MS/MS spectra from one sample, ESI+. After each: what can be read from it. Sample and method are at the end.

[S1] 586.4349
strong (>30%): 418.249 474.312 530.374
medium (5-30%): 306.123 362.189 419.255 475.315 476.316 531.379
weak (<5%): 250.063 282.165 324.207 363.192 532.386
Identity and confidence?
C36H61NO3P+; most likely C36H60NO3P as [M+H]+. No structure assigned. (p = 0.83). Eluted at 11.8 min.
Candidates for C36H60NO3P [M+H]+, with the chance of each: 11% CCCCN(CCCC)P(=O)(Oc1ccc(C(C)(C)C)cc1C(C)(C)C)Oc1ccc(C(C)(C)C)cc1C(C)(C)C (in silico); 3% CC(C)(C)c1cc(C(C)(C)C)c(OP(N)(=O)Oc2c(C(C)(C)C)cc(C(C)(C)C)cc2C(C)(C)C)c(C(C)(C)C)c1 (in silico); 86% not listed
Assigned peaks: 530.374 = C32H53NO3P+; 474.312 = C28H45NO3P+; 418.249 = C24H37NO3P+; 362.189 = C20H29NO3P+; 250.063 = C12H13NO3P+

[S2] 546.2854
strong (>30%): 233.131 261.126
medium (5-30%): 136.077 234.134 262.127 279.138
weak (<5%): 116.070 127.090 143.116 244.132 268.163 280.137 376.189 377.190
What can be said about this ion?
Tentatively CC(N)C(=O)NC(C(=O)N1CCCC1C(=O)NC(Cc1ccc(O)cc1)C(=O)N1CCCC1C(=O)O)C(C)C or a related isomer (C27H39N5O7, [M+H]+). (p = 0.64). Eluted at 2.9 min.
Candidates for C27H39N5O7 [M+H]+, with the chance of each: 64% CC(N)C(=O)NC(C(=O)N1CCCC1C(=O)NC(Cc1ccc(O)cc1)C(=O)N1CCCC1C(=O)O)C(C)C; 36% not listed
Assigned peaks: 268.163 = C8H22N5O5+; 233.131 = C13H17N2O2+; 136.077 = C8H10NO+

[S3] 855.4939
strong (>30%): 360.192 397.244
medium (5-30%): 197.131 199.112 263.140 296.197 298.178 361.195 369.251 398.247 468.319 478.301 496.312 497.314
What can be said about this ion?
Tentatively CC(C)C(NC(=O)C(NC(=O)C1CCCN1C(=O)C(N)C(C)O)C(C)C)C(=O)NC(C(=O)N1CCCC1C(=O)N1CCCC1C(=O)NC(Cc1ccccc1)C(=O)O)C(C)C or a related isomer (C43H66N8O10, [M+H]+). (p = 0.61). Eluted at 4.0 min.
Candidates for C43H66N8O10 [M+H]+, with the chance of each: 61% CC(C)C(NC(=O)C(NC(=O)C1CCCN1C(=O)C(N)C(C)O)C(C)C)C(=O)NC(C(=O)N1CCCC1C(=O)N1CCCC1C(=O)NC(Cc1ccccc1)C(=O)O)C(C)C; 39% not listed
Assigned peaks: 199.112 = C14H15O+; 197.131 = C10H17N2O2+

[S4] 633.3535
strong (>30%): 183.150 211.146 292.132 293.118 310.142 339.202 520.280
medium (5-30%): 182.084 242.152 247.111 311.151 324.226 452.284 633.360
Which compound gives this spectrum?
Ion formula probably C29H50N6NaO8+. Another ion of the same compound would help confirm this. (p = 0.56). Eluted at 3.2 min.
Assigned peaks: 633.360 = C29H50N6NaO8+ (precursor); 182.084 = C9H12NO3+

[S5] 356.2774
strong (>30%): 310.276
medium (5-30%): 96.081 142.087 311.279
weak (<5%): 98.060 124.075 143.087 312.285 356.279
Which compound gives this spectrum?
Ion formula probably C20H38NO4+. (p = 0.67). Eluted at 6.6 min.
Assigned peaks: 356.279 = C20H38NO4+ (precursor); 310.276 = C19H36NO2+; 142.087 = C7H12NO2+; 96.081 = C6H10N+

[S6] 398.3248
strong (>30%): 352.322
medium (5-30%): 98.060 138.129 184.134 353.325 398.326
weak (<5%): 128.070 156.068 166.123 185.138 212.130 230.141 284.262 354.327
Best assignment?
Ion formula probably C23H44NO4+. (p = 0.75). Eluted at 7.4 min.
Assigned peaks: 398.326 = C23H44NO4+ (precursor); 352.322 = C22H42NO2+; 212.130 = C11H18NO3+; 184.134 = C10H18NO2+; 156.068 = C7H10NO3+; 138.129 = C9H16N+; 98.060 = C5H8NO+

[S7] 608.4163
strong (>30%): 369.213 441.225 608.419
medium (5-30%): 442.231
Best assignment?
Ion formula probably C36H60NNaO3P+. Another ion of the same compound would help confirm this. Some main peaks are unassigned, so the spectrum may be mixed. Eluted at 11.9 min.

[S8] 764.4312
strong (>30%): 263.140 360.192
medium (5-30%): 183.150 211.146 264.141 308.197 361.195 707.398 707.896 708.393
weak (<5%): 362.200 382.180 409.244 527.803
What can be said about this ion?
Ion formula probably C38H59N7NaO8+. Another ion of the same compound would help confirm this. (p = 0.52). Eluted at 4.5 min.
Assigned peaks: 707.398 = C37H56N4NaO8+; 183.150 = C10H19N2O+

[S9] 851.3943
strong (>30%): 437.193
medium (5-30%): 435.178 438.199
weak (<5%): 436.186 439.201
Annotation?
Ion formula probably C48H60NaO12+. A better scan would help confirm this. (p = 0.72). Eluted at 6.6 min.

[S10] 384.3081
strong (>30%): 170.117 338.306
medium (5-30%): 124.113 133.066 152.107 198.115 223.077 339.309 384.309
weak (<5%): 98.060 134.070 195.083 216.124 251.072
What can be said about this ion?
Ion formula probably C22H42NO4+. (p = 0.73). Eluted at 7.0 min.
Assigned peaks: 384.309 = C22H42NO4+ (precursor); 338.306 = C21H40NO2+; 216.124 = C10H18NO4+; 198.115 = C10H16NO3+; 170.117 = C9H16NO2+; 152.107 = C9H14NO+; 133.066 = C9H9O+; 124.113 = C8H14N+

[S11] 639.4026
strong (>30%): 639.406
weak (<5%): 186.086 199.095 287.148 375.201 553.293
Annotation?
Ion formula probably C33H60NaO10+. (p = 0.52). Eluted at 7.7 min.

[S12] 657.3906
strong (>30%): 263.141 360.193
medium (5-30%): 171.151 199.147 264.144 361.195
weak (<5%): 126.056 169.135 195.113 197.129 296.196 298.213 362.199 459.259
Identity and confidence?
[M+H]+ of C34H52N6O7; probably CC(C)C(N)C(=O)NC(C(=O)NC(C(=O)N1CCCC1C(=O)N1CCCC1C(=O)NC(Cc1ccccc1)C(=O)O)C(C)C)C(C)C or a near isomer. (p = 0.72). Eluted at 3.8 min.
Candidates for C34H52N6O7 [M+H]+, with the chance of each: 72% CC(C)C(N)C(=O)NC(C(=O)NC(C(=O)N1CCCC1C(=O)N1CCCC1C(=O)NC(Cc1ccccc1)C(=O)O)C(C)C)C(C)C; 28% not listed
Assigned peaks: 263.141 = C14H19N2O3+; 199.147 = C10H19N2O2+; 171.151 = C9H19N2O+

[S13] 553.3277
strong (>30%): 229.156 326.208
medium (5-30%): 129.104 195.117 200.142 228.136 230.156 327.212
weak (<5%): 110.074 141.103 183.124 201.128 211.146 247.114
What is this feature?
Tentatively CCC(C)C(NC(=O)C(N)CC(N)=O)C(=O)N1CCCC1C(=O)N1CCCC1C(=O)NC(CC(C)C)C(=O)O or a related isomer (C26H44N6O7, [M+H]+). (p = 0.51). Eluted at 3.4 min.
Candidates for C26H44N6O7 [M+H]+, with the chance of each: 8% CCC(C)C(NC(=O)C(N)CC(N)=O)C(=O)N1CCCC1C(=O)N1CCCC1C(=O)NC(CC(C)C)C(=O)O; 7% CC(C)CC(NC(=O)C1CCCN1C(=O)C1CCCN1C(=O)C(NC(=O)C(N)CCC(N)=O)C(C)C)C(=O)O (in silico); 4% CCC(C)C(NC(=O)C1CCCN1C(=O)C1CCCN1C(=O)C(NC(=O)C(N)CC(N)=O)C(C)CC)C(=O)O (in silico); 81% not listed
Assigned peaks: 230.156 = C15H20NO+; 229.156 = C11H21N2O3+; 228.136 = C10H18N3O3+; 195.117 = C15H15+; 183.124 = C8H15N4O+; 129.104 = C6H13N2O+

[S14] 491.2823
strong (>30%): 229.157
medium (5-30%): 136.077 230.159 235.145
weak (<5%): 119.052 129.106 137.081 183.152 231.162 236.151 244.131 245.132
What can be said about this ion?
Ion formula probably C25H39N4O6+. (p = 0.87). Eluted at 3.2 min.
Assigned peaks: 235.145 = C13H19N2O2+; 229.157 = C11H21N2O3+; 136.077 = C8H10NO+

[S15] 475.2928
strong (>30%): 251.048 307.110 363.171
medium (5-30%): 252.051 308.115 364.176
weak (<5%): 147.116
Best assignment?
C28H44O4P+; most likely C28H43O4P as [M+H]+. No structure assigned. (p = 0.90). Eluted at 8.8 min.
Candidates for C28H43O4P [M+H]+, with the chance of each: 30% bis(2,4-ditert-butylphenyl) hydrogen phosphate, CC(C)(C)c1ccc(OP(=O)(O)Oc2ccc(C(C)(C)C)cc2C(C)(C)C)c(C(C)(C)C)c1; 7% bis(2,6-ditert-butylphenyl) hydrogen phosphate, CC(C)(C)c1cccc(C(C)(C)C)c1OP(=O)(O)Oc1c(C(C)(C)C)cccc1C(C)(C)C; 4% CC(C)(C)CC(C)(C)c1ccc(OP(=O)(O)Oc2ccc(C(C)(C)CC(C)(C)C)cc2)cc1; 3% bis(3,5-ditert-butylphenyl) hydrogen phosphate, CC(C)(C)c1cc(OP(=O)(O)Oc2cc(C(C)(C)C)cc(C(C)(C)C)c2)cc(C(C)(C)C)c1; 56% not listed
Assigned peaks: 363.171 = C20H28O4P+; 307.110 = C16H20O4P+; 147.116 = C11H15+

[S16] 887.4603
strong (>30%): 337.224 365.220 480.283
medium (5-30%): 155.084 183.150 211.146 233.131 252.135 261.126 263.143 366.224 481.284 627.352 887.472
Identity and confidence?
C46H63N8O10+; most likely C46H62N8O10 as [M+H]+. No structure assigned. (p = 0.77). Eluted at 4.1 min.
Candidates for C46H62N8O10 [M+H]+, with the chance of each: 30% CCC(C)C(NC(=O)C1CCCN1C(=O)CNC(=O)C1CCCN1C(=O)C(Cc1ccccc1)NC(=O)C1CCCN1C(=O)C(N)Cc1ccc(O)cc1)C(=O)N1CCCC1C(=O)O; 3% CC(C)CC(NC(=O)C1CCCN1C(=O)CNC(=O)C1CCCN1C(=O)C(Cc1ccccc1)NC(=O)C1CCCN1C(=O)C(N)Cc1ccc(O)cc1)C(=O)N1CCCC1C(=O)O (in silico); 67% not listed
Assigned peaks: 887.472 = C46H63N8O10+ (precursor); 252.135 = C12H18N3O3+; 233.131 = C13H17N2O2+; 211.146 = C11H19N2O2+; 183.150 = C10H19N2O+; 155.084 = C7H11N2O2+

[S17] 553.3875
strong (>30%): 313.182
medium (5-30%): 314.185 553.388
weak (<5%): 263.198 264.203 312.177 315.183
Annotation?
Ion formula probably C30H58NaO5S+. A better scan would help confirm this. (p = 0.68). Eluted at 11.4 min.
Candidates for C30H58O5S [M+Na]+, with the chance of each: 24% Didodecyl 3,3'-sulphinylbispropionate, CCCCCCCCCCCCOC(=O)CC[S+]([O-])CCC(=O)OCCCCCCCCCCCC; 76% not listed
Assigned peaks: 553.388 = C30H58NaO5S+ (precursor); 263.198 = C15H28NaO2+

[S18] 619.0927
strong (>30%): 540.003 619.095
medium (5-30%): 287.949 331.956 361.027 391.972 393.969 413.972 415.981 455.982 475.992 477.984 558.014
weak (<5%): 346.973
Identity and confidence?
Reads as inorganic or metal-containing ion. (p = 0.80). Eluted at 10.1 min.

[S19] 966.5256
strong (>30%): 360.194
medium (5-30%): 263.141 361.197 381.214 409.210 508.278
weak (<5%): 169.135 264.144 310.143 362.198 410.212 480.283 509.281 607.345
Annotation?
Ion formula probably C48H72N9O12+. A better scan would help confirm this. (p = 0.67). Eluted at 4.3 min.

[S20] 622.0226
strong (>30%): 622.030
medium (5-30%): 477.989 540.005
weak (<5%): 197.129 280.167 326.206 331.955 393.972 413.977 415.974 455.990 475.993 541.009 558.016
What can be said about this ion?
Reads as inorganic or metal-containing ion. A better scan would help confirm this. (p = 0.76). Eluted at 3.2 min.

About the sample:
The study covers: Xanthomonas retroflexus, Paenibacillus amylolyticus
Instrument: microTOF LC
Preparation in this study: Agar plugs extracted with methanol, butanol and ethyl acetate, pooled, dried and redissolved in 20% methanol. Kinetex C18 column, water/acetonitrile with formic acid gradient, micrOTOF-Q II, positive ESI, data-dependent MS/MS.
Study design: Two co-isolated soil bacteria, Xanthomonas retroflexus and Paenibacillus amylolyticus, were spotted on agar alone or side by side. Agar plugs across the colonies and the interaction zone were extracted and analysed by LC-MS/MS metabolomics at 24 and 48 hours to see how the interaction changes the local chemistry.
Sample: extract: pooled methanol, butanol and ethyl acetate; medium: 50% tryptic soy agar; time: 24 h
Dataset: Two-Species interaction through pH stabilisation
